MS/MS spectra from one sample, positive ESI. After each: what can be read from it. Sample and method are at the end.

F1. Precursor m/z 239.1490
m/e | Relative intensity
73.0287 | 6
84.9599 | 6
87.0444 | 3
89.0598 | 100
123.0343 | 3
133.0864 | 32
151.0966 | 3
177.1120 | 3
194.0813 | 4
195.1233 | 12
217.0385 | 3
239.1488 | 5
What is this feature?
Likely pentaethylene glycol, OCCOCCOCCOCCOCCO (C10H22O6, [M+H]+). Likely class: Organooxygen compounds. Eluted at 1.6 min.
Structure candidates for C10H22O6 [M+H]+, most likely first: pentaethylene glycol, OCCOCCOCCOCCOCCO 79%; none of these 21%
Fragment ions: 239.1488: precursor; 195.1233: C8H19O5+; 133.0864: C6H13O3+ from *CCOCCOCCO; 89.0598: C4H9O2+ from *CCOCCO; 73.0287: C3H5O2+

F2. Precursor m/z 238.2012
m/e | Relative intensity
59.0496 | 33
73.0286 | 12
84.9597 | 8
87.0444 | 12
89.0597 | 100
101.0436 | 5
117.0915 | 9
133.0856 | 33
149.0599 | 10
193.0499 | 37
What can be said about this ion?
Best ion formula, uncertain: C11H28NO4+. Likely class: Organooxygen compounds. Eluted at 1.7 min.
Structure candidates for C11H24O4 [M+NH4]+, most likely first: 2-[2-(2-pentoxyethoxy)ethoxy]ethanol, CCCCCOCCOCCOCCO 6%; 1-[2-[2-(2-methoxyethoxy)ethoxy]ethoxy]butane, CCCCOCCOCCOCCOC 4%; none of these 90%
Fragment ions: 117.0915: C6H13O2+; 89.0597: C4H9O2+; 87.0444: C4H7O2+; 73.0286: C3H5O2+; 59.0496: C3H7O+

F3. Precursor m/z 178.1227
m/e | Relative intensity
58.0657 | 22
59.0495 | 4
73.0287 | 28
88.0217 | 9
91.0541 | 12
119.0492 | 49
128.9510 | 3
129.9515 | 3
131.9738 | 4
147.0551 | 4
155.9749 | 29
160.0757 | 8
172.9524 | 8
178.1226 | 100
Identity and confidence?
[M]+ of C11H16NO; best candidate, uncertain: trimethyl(phenacyl)azanium, C[N+](C)(C)CC(=O)c1ccccc1. Eluted at 1.6 min.
Structure candidates for C11H16NO [M]+, most likely first: trimethyl(phenacyl)azanium, C[N+](C)(C)CC(=O)c1ccccc1 54%; none of these 46%
Fragment ions: 178.1226: precursor; 119.0492: C8H7O+; 91.0541: C7H7+; 59.0495: C3H7O+; 58.0657: C3H8N+

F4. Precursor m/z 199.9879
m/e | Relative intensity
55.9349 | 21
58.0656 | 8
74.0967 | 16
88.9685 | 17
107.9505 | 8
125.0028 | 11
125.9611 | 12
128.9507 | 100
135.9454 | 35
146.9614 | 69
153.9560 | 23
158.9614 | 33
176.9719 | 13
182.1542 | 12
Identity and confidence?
Reads as inorganic or metal-containing ion. Eluted at 1.7 min.

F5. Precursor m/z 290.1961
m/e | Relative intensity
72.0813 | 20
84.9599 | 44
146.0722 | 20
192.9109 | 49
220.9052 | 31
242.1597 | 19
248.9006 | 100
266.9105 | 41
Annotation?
Best ion formula, uncertain: C14H28NO5+. This scan alone may not settle the call. Some main peaks are unassigned, so the spectrum may be mixed. Eluted at 1.6 min.

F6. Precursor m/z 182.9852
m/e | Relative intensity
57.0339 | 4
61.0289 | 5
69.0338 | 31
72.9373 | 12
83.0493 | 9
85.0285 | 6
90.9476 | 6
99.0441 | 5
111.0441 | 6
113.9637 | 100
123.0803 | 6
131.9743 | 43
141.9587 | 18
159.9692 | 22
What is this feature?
Reads as inorganic or metal-containing ion. Eluted at 1.7 min.

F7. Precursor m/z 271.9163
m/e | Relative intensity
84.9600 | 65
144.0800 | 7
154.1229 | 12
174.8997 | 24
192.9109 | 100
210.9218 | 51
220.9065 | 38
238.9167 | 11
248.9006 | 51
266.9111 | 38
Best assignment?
Reads as inorganic or metal-containing ion. Eluted at 1.6 min.

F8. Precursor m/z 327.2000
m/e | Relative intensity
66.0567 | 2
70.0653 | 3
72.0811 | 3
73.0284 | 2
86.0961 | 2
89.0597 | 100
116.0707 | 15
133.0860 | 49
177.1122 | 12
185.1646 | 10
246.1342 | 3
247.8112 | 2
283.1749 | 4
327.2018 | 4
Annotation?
Likely heptaethylene glycol, OCCOCCOCCOCCOCCOCCOCCO (C14H30O8, [M+H]+). Likely class: Organooxygen compounds. Eluted at 1.6 min.
Structure candidates for C14H30O8 [M+H]+, most likely first: heptaethylene glycol, OCCOCCOCCOCCOCCOCCOCCO 72%; none of these 28%
Fragment ions: 327.2018: precursor; 177.1122: C8H17O4+ from *CCOCCOCCOCCO; 133.0860: C6H13O3+ from *CCOCCOCCO; 89.0597: C4H9O2+ from *CCOCCO

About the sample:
Source given for the study: environmental samples
Acquired on: Q Exactive
Preparation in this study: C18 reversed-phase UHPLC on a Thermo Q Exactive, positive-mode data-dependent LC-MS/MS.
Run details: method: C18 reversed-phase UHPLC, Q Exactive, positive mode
Title: EMP 500 Metabolomics
